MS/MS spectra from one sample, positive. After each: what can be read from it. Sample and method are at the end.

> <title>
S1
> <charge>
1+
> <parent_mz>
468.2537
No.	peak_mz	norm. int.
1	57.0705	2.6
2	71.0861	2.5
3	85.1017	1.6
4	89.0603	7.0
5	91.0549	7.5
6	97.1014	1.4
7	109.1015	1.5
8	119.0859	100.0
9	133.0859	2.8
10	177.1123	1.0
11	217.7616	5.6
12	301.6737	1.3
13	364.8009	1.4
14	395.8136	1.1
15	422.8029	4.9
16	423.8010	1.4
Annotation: Tentative formulas, best first: C31H34NO3+ (score 0.78, explains 70%). Top candidate: [M+H]+ of C31H33NO3. If C31H34NO3+: fragments: 119.0859 C9H11+, 91.0549 C7H7+. Eluted at 266 s.

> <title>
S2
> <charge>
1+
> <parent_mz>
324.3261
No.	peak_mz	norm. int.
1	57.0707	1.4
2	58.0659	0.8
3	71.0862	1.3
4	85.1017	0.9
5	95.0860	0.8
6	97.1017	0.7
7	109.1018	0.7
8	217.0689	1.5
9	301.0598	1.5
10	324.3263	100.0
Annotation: Ion formula probably C21H42NO+. Confidence 0.58. Eluted at 275 s.
Peak formulas, by exact mass: m/z 57.0707 C4H9+ | m/z 58.0659 C3H8N+ | m/z 71.0862 C5H11+ | m/z 85.1017 C6H13+ | m/z 95.0860 C7H11+ | m/z 97.1017 C7H13+ | m/z 109.1018 C8H13+ | m/z 324.3263 C21H42NO+ (precursor)

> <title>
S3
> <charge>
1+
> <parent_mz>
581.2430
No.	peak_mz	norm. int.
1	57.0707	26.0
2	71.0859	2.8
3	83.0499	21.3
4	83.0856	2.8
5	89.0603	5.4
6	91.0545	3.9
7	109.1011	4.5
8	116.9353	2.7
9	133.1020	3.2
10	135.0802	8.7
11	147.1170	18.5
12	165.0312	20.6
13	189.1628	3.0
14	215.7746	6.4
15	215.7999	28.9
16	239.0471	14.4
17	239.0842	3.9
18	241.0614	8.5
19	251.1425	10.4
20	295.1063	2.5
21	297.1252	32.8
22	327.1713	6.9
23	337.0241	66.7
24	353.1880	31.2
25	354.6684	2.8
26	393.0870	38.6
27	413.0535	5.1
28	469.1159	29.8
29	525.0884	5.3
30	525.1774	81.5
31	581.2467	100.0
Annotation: Small ions: 147.1170 C11H15+, 109.1011 C8H13+, 89.0603 C4H9O2+, 83.0499 C5H7O+, 57.0707 C4H9+. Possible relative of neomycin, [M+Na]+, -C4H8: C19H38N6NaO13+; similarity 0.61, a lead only. Eluted at 277 s.

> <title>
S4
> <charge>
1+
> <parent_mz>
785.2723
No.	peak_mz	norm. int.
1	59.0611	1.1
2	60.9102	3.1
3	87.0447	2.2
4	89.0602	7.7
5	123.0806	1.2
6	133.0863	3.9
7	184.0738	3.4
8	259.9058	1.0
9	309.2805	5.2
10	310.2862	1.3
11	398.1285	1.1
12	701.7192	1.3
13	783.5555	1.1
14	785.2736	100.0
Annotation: Small ions: 89.0602 C4H9O2+, 87.0447 C4H7O2+, 59.0611 C2H7N2+. Often a marker: 89.0602 (polyethylene glycol unit); isomers are possible. Eluted at 285 s.

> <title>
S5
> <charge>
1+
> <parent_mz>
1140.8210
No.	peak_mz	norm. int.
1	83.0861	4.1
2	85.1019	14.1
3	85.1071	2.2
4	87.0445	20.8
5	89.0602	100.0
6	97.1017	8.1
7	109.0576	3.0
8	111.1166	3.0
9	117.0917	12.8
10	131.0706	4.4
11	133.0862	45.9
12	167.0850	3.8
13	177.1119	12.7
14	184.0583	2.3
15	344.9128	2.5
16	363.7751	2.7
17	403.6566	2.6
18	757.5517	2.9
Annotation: [M+NH4]+ of C56H114O21; a weak lead is Polyethylene glycol cetyl ether, CCCCCCCCCCCCCCCCOCCOCCOCCOCCOCCOCCOCCOCCOCCOCCOCCOCCOCCOCCOCCOCCOCCOCCOCCOCCO or something close to it. Confidence 0.51. Eluted at 294 s.
Candidates for C56H114O21 [M+NH4]+, with the chance of each: 37% Polyethylene glycol cetyl ether, CCCCCCCCCCCCCCCCOCCOCCOCCOCCOCCOCCOCCOCCOCCOCCOCCOCCOCCOCCOCCOCCOCCOCCOCCOCCO | 63% not listed
Peak formulas, by exact mass: m/z 83.0861 C6H11+ | m/z 85.1019 C6H13+ | m/z 87.0445 C4H7O2+ | m/z 89.0602 C4H9O2+ | m/z 97.1017 C7H13+ | m/z 117.0917 C6H13O2+ | m/z 131.0706 C6H11O3+ | m/z 133.0862 C6H13O3+

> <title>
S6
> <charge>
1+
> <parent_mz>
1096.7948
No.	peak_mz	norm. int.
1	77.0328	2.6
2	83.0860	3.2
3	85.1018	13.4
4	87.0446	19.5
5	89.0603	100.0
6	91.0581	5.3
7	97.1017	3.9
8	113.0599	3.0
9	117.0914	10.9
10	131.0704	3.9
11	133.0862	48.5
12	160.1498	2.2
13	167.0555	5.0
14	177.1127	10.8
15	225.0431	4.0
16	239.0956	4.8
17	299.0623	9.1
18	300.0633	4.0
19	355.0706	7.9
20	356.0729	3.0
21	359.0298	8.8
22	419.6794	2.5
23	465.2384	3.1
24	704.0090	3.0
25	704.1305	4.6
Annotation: [M+NH4]+ of C54H110O20; a weak lead is CCCCCCCCCCCCCCCCOCCOCCOCCOCCOCCOCCOCCOCCOCCOCCOCCOCCOCCOCCOCCOCCOCCOCCOCCO or something close to it. Confidence 0.51. Eluted at 297 s.
Candidates for C54H110O20 [M+NH4]+, with the chance of each: 36% CCCCCCCCCCCCCCCCOCCOCCOCCOCCOCCOCCOCCOCCOCCOCCOCCOCCOCCOCCOCCOCCOCCOCCOCCO | 64% not listed
Peak formulas, by exact mass: m/z 85.1018 C6H13+ | m/z 87.0446 C4H7O2+ | m/z 89.0603 C4H9O2+ | m/z 117.0914 C6H13O2+ | m/z 133.0862 C6H13O3+ | m/z 167.0555 C5H11O6+ | m/z 177.1127 C8H17O4+ | m/z 299.0623 C9H15O11+

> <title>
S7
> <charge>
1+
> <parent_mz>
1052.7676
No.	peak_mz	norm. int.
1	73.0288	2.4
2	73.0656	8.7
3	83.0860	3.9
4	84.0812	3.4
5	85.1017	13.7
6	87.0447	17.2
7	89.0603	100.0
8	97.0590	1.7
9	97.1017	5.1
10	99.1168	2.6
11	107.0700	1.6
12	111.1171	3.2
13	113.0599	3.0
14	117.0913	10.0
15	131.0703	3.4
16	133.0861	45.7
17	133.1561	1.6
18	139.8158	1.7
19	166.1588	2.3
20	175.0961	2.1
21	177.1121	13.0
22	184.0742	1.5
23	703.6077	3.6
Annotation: [M+NH4]+ of C52H106O19; a weak lead is CCCCCCCCCCCCCCCCOCCOCCOCCOCCOCCOCCOCCOCCOCCOCCOCCOCCOCCOCCOCCOCCOCCOCCO or something close to it. Class: Organooxygen compounds. Confidence 0.67. Eluted at 303 s.
Candidates for C52H106O19 [M+NH4]+, with the chance of each: 67% CCCCCCCCCCCCCCCCOCCOCCOCCOCCOCCOCCOCCOCCOCCOCCOCCOCCOCCOCCOCCOCCOCCOCCO | 33% not listed
Peak formulas, by exact mass: m/z 73.0656 C4H9O+ | m/z 85.1017 C6H13+ | m/z 87.0447 C4H7O2+ | m/z 89.0603 C4H9O2+ | m/z 97.1017 C7H13+ | m/z 117.0913 C6H13O2+ | m/z 133.0861 C6H13O3+ | m/z 177.1121 C8H17O4+

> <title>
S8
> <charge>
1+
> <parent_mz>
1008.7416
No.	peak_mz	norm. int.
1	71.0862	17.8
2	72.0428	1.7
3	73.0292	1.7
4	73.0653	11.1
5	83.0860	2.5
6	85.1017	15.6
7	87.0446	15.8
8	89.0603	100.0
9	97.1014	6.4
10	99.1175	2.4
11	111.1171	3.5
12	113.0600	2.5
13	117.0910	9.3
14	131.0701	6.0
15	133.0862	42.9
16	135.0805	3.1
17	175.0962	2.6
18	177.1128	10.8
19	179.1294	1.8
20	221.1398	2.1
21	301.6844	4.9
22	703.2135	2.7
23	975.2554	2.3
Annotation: [M+NH4]+ of C50H102O18; a weak lead is CCCCCCCCCCCCCCCCOCCOCCOCCOCCOCCOCCOCCOCCOCCOCCOCCOCCOCCOCCOCCOCCOCCO or something close to it. Confidence 0.54. Eluted at 305 s.
Candidates for C50H102O18 [M+NH4]+, with the chance of each: 54% CCCCCCCCCCCCCCCCOCCOCCOCCOCCOCCOCCOCCOCCOCCOCCOCCOCCOCCOCCOCCOCCOCCO | 46% not listed
Peak formulas, by exact mass: m/z 71.0862 C5H11+ | m/z 73.0653 C4H9O+ | m/z 85.1017 C6H13+ | m/z 87.0446 C4H7O2+ | m/z 89.0603 C4H9O2+ | m/z 97.1014 C7H13+ | m/z 117.0910 C6H13O2+ | m/z 131.0701 C6H11O3+ | m/z 133.0862 C6H13O3+ | m/z 177.1128 C8H17O4+

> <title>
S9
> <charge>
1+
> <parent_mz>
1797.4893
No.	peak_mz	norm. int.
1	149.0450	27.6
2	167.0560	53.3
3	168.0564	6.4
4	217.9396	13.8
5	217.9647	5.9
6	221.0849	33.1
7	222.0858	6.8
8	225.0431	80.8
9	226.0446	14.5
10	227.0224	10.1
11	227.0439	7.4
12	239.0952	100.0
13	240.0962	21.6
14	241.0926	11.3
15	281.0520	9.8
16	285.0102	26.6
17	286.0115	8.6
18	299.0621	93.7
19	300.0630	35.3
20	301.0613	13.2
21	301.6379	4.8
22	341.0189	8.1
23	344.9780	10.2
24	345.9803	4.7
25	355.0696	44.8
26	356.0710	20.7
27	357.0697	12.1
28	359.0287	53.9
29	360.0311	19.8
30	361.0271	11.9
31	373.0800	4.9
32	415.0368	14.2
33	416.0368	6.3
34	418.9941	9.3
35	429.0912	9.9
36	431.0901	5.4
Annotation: Reads as siloxane background ion. Confidence 0.95. Eluted at 310 s.

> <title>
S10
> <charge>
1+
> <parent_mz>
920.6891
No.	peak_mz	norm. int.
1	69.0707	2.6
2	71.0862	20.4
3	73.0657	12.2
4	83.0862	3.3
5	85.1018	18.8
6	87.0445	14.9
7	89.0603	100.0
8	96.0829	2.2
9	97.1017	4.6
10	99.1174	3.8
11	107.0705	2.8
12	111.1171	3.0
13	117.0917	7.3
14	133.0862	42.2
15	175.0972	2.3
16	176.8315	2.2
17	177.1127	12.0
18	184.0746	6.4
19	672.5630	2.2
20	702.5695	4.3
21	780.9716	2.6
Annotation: [M+NH4]+ of C46H94O16; a weak lead is CCCCCCCCCCCCCCCCOCCOCCOCCOCCOCCOCCOCCOCCOCCOCCOCCOCCOCCOCCOCCO or something close to it. Class: Organooxygen compounds. Confidence 0.51. Eluted at 312 s.
Candidates for C46H94O16 [M+NH4]+, with the chance of each: 37% CCCCCCCCCCCCCCCCOCCOCCOCCOCCOCCOCCOCCOCCOCCOCCOCCOCCOCCOCCOCCO | 63% not listed
Peak formulas, by exact mass: m/z 71.0862 C5H11+ | m/z 73.0657 C4H9O+ | m/z 85.1018 C6H13+ | m/z 87.0445 C4H7O2+ | m/z 89.0603 C4H9O2+ | m/z 97.1017 C7H13+ | m/z 117.0917 C6H13O2+ | m/z 133.0862 C6H13O3+ | m/z 177.1127 C8H17O4+

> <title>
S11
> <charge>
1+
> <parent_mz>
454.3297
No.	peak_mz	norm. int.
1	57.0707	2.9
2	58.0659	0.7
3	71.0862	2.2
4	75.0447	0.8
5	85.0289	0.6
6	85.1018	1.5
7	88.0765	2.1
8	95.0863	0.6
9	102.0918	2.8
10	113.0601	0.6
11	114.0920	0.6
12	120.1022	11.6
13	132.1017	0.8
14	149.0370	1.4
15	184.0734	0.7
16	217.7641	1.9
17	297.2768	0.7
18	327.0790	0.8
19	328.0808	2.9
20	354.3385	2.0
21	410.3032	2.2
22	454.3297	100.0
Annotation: Tentative formulas, best first: C22H49NO6P+ (score 0.65, explains 81%). Top candidate: [M+H]+ of C22H48NO6P. If C22H49NO6P+: fragments: 410.3032 C20H45NO5P+, 354.3385 C22H44NO2+, 184.0734 C5H15NO4P+, 149.0370 C5H10O3P+, 132.1017 C6H14NO2+, 120.1022 C5H14NO2+, 114.0920 C6H12NO+, 113.0601 C6H9O2+, 102.0918 C5H12NO+, 95.0863 C7H11+, 88.0765 C4H10NO+, 85.1018 C6H13+, 85.0289 C4H5O2+, 75.0447 C3H7O2+, 71.0862 C5H11+, 58.0659 C3H8N+, 57.0707 C4H9+. Eluted at 313 s.

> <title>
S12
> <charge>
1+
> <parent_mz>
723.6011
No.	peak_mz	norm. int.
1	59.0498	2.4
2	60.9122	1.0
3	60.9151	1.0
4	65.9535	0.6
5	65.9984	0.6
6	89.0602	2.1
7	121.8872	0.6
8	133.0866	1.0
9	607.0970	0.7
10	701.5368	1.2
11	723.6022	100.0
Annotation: Small ions: 133.0866 C6H13O3+, 89.0602 C4H9O2+, 59.0498 C3H7O+. Often a marker: 133.0866 (polyethylene glycol unit), 89.0602 (polyethylene glycol unit); isomers are possible. Eluted at 315 s.

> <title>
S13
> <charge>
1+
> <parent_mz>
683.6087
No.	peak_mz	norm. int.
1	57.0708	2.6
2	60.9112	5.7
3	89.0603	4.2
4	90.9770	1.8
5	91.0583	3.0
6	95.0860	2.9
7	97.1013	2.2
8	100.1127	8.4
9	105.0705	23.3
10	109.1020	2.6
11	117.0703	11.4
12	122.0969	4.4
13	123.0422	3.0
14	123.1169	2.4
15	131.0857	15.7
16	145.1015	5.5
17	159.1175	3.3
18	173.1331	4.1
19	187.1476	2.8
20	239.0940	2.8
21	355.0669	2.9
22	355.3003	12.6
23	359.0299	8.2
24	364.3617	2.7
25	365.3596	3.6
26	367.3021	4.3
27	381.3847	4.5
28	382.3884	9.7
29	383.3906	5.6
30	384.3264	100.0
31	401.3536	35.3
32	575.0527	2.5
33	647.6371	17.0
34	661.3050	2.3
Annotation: Tentative formulas, best first: C44H79N2O3+ (score 0.69, explains 78%). Top candidate: [M+H]+ of C44H78N2O3. If C44H79N2O3+: peaks explained: 401.3536 C26H45N2O+, 384.3264 C26H42NO+, 383.3906 C25H51O2+, 381.3847 C24H49N2O+, 367.3021 C26H39O+, 355.3003 C25H39O+, 173.1331 C13H17+, 145.1015 C11H13+, 131.0857 C10H11+, 122.0969 C8H12N+, 117.0703 C9H9+, 105.0705 C8H9+, 100.1127 C6H14N+. Eluted at 315 s.

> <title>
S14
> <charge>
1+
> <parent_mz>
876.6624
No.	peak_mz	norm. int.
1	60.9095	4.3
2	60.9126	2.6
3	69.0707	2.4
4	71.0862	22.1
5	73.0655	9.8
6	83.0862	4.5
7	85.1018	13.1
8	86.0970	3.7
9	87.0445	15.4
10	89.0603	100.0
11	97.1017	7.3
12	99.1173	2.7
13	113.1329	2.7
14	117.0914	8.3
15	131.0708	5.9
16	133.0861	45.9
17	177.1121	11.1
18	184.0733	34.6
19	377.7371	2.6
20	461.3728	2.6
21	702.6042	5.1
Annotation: Small ions: 131.0708 C6H11O3+, 97.1017 C7H13+, 89.0603 C4H9O2+, 87.0445 C4H7O2+, 85.1018 C6H13+, 73.0655 C4H9O+, 71.0862 C5H11+. Often a marker: 89.0603 (polyethylene glycol unit); isomers are possible. Eluted at 316 s.

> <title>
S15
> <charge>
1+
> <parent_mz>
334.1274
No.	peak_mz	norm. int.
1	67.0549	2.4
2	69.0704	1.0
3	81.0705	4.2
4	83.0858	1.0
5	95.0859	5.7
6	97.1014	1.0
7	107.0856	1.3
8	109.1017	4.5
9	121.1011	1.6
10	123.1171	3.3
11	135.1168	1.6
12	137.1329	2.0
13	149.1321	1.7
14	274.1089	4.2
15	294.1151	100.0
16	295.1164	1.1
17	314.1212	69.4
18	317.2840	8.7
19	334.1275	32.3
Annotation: Precursor loses HF to 314.1212. Small ions: 95.0859 C7H11+. Eluted at 320 s.

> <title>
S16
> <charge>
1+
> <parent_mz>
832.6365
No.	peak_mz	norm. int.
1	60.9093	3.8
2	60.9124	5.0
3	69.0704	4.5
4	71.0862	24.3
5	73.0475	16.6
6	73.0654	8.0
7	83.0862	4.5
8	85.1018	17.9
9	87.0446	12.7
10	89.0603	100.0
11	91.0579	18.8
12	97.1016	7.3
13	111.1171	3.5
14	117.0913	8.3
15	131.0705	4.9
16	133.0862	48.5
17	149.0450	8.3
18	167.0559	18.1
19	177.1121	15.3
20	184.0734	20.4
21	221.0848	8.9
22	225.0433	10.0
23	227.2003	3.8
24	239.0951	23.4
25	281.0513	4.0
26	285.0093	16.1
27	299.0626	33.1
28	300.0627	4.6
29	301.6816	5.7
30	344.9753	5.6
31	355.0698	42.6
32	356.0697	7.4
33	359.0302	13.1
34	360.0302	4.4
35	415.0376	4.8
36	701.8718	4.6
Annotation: Reads as siloxane background ion. A better scan would help confirm this. Confidence 0.93. Eluted at 320 s.

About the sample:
Source: Danio rerio
Instrument: Thermo Q Exactive HF-X Orbitrap
Preparation in this study: Whole zebrafish (4 weeks) homogenized in MTBE/methanol/water; upper phase dried, reconstituted in IPA. Reversed-phase C18 UPLC, Q Exactive, positive/negative switching, data-dependent MS/MS; LipidSearch.
Genotype: tango2 mutant
Time: 4 weeks
Material: muscle
Method: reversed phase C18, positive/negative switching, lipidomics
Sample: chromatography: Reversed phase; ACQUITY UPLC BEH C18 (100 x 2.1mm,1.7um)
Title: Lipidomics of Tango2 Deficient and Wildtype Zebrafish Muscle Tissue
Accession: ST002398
